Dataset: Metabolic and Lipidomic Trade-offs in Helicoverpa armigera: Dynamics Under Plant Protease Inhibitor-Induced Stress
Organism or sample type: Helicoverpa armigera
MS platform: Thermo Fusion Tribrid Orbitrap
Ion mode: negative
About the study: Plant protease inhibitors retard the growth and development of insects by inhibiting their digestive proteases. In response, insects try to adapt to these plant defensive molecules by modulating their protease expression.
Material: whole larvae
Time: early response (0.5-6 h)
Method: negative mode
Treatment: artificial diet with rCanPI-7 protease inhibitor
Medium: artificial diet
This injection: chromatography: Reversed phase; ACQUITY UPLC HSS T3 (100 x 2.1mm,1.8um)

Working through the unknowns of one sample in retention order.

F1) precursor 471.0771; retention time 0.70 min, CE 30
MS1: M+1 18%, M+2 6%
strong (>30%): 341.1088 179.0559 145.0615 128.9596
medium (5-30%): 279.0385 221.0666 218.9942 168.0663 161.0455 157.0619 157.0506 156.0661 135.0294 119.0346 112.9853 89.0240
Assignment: Candidate ion formulas, none certain: C15H23N2O11S2- (score 0.13, explains 100%).

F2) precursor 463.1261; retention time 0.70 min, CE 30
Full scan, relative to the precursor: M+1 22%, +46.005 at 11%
strong (>30%): 301.0716 [C16H13O6-]
medium (5-30%): 147.0659 [C6H11O4-] 101.0243 [C4H5O3-] 89.0242 [C3H5O3-]
weak (<5%): 149.0455 [C5H9O5-] 148.0437 119.0349 [C4H7O4-]
Assignment: Best ion formula, uncertain: C22H23O11-.

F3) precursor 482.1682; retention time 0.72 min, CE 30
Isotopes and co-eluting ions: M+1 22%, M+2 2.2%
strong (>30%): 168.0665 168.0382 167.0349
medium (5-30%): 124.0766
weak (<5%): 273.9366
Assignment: No confident match or formula.
